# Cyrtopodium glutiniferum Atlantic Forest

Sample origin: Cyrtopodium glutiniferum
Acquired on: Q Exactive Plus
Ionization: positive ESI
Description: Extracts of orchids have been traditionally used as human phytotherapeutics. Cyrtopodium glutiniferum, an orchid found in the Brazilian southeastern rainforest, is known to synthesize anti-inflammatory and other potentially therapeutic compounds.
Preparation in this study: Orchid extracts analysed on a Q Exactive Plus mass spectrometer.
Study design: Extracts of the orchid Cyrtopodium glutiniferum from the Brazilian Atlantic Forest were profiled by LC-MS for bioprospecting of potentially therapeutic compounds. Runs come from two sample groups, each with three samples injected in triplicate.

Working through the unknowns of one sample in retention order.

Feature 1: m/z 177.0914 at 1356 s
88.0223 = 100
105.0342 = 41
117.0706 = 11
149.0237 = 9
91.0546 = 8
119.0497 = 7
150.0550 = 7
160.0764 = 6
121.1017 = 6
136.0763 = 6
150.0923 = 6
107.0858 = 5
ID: The ion is C11H13O2+.

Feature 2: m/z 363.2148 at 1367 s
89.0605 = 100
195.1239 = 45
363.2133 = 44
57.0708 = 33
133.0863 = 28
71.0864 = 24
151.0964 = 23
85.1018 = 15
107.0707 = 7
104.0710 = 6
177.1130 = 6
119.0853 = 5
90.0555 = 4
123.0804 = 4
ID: Best ion formula, uncertain: C19H32NaO5+. Another ion of the same compound would help confirm this. (p = 0.74).
Peak formulas, by exact mass: 363.2133 = precursor; 195.1239 = C8H19O5+; 151.0964 = C6H15O4+; 123.0804 = C8H11O+; 119.0853 = C9H11+; 107.0707 = C4H11O3+; 85.1018 = C6H13+; 71.0864 = C5H11+; 57.0708 = C4H9+

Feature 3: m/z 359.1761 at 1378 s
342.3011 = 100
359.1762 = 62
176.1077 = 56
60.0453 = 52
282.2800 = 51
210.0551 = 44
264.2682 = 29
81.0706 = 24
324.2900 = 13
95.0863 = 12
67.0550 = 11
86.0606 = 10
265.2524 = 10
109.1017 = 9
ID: Small ions: 109.1017 C8H13+, 95.0863 C7H11+, 86.0606 C4H8NO+, 81.0706 C6H9+, 67.0550 C5H7+. Formula: undetermined. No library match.

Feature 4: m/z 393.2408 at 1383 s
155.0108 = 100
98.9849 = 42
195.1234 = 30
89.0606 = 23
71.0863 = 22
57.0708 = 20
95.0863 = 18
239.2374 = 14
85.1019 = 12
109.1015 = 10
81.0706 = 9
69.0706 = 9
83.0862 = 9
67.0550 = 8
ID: Likely formula C19H37O6P ([M+H]+, ion C19H38O6P+). (p = 0.84).
Peak formulas, by exact mass: 239.2374 = C16H31O+; 155.0108 = C3H8O5P+; 109.1015 = C8H13+; 98.9849 = H4O4P+; 95.0863 = C7H11+; 89.0606 = C4H9O2+; 85.1019 = C6H13+; 83.0862 = C6H11+; 81.0706 = C6H9+; 71.0863 = C5H11+; 69.0706 = C5H9+; 67.0550 = C5H7+; 57.0708 = C4H9+
Ranked candidates for C19H37O6P [M+H]+: CPA(16:0/0:0), CCCCCCCCCCCCCCCC(=O)OCC1COP(=O)(O)O1 42%; other 58%

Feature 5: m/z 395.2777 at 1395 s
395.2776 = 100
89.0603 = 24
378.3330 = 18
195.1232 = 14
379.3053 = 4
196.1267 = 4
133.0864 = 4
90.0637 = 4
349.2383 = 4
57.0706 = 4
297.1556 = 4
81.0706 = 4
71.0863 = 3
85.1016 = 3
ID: Small ions: 133.0864 C6H13O3+, 89.0603 C4H9O2+, 85.1016 C6H13+, 81.0706 C6H9+, 71.0863 C5H11+, 57.0706 C4H9+. Formula: undetermined. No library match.

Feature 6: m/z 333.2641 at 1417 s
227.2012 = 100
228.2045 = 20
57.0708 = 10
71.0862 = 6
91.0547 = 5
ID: Tentatively 2-[2-(2-hydroxyethoxy)ethoxy]ethyl dodecanoate, CCCCCCCCCCCC(=O)OCCOCCOCCO or a related isomer (C18H36O5, [M+H]+). (p = 0.65).
Peak formulas, by exact mass: 227.2012 = C14H27O2+; 91.0547 = C7H7+; 71.0862 = C5H11+; 57.0708 = C4H9+
Ranked candidates for C18H36O5 [M+H]+: 2-[2-(2-hydroxyethoxy)ethoxy]ethyl dodecanoate, CCCCCCCCCCCC(=O)OCCOCCOCCO 65%; other 35%

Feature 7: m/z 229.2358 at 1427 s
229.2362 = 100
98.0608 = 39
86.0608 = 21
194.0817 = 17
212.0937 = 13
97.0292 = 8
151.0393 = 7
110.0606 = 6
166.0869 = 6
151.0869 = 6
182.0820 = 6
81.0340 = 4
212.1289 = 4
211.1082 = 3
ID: Formula: undetermined. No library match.

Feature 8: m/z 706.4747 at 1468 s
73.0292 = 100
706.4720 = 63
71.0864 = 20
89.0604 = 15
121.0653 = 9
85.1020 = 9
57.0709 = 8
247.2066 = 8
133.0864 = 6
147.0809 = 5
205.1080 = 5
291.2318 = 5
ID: Ranked ion formulas (unconfirmed): C36H68NO12+ (score 0.66, explains 80%). Under C36H68NO12+: main product ions: 247.2066 C17H27O+, 205.1080 C9H17O5+, 147.0809 C10H11O+, 133.0864 C6H13O3+, 121.0653 C8H9O+, 89.0604 C4H9O2+, 85.1020 C6H13+, 73.0292 C3H5O2+, 71.0864 C5H11+, 57.0709 C4H9+. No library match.

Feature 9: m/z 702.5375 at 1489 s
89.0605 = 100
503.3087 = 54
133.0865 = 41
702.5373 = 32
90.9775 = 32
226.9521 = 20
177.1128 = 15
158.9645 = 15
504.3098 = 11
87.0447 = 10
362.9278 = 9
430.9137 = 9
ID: Tentatively CCCCCCCCCCCCCOCCOCCOCCOCCOCCOCCOCCOCCOCCOCCOCCO or a related isomer (C35H72O12, [M+NH4]+). (p = 0.56).
Peak formulas, by exact mass: 702.5373 = precursor; 503.3087 = C22H47O12+; 177.1128 = C8H17O4+; 133.0865 = C6H13O3+; 89.0605 = C4H9O2+; 87.0447 = C4H7O2+
Ranked candidates for C35H72O12 [M+NH4]+: CCCCCCCCCCCCCOCCOCCOCCOCCOCCOCCOCCOCCOCCOCCOCCO 56%; other 44%

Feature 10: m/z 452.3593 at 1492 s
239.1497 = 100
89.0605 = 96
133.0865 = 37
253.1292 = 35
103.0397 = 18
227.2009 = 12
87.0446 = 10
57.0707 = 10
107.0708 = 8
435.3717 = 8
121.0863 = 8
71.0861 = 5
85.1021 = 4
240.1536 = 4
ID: Best ion formula, uncertain: C23H50NO7+. This spectrum alone may not be enough to confirm it. (p = 0.64).
Peak formulas, by exact mass: 253.1292 = C10H21O7+; 239.1497 = C10H23O6+; 227.2009 = C14H27O2+; 133.0865 = C6H13O3+; 121.0863 = C5H13O3+; 107.0708 = C4H11O3+; 103.0397 = C4H7O3+; 89.0605 = C4H9O2+; 87.0446 = C4H7O2+; 85.1021 = C6H13+; 71.0861 = C5H11+; 57.0707 = C4H9+
